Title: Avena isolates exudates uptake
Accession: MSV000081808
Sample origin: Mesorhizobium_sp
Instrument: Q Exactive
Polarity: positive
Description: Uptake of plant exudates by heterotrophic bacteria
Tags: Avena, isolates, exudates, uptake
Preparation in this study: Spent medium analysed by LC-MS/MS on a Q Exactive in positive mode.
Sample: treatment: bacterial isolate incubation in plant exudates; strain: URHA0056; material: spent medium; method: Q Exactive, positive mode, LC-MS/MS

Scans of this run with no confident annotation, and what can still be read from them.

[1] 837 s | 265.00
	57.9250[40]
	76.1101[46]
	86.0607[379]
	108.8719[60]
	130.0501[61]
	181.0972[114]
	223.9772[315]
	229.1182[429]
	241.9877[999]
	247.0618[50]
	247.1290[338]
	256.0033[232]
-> No annotation.

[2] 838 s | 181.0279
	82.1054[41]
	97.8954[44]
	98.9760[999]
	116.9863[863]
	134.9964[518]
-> Likely inorganic or metal-containing ion.

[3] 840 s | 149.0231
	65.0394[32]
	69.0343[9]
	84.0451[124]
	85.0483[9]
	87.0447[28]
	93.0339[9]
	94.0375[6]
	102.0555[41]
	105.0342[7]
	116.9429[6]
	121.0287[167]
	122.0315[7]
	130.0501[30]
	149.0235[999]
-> By mass alone: 102.0555 C4H8NO2+, 87.0447 C4H7O2+, 84.0451 C4H6NO+, 69.0343 C4H5O+, 65.0394 C5H5+. Possible markers: 84.0451 (glutamate or glutamine fragment).
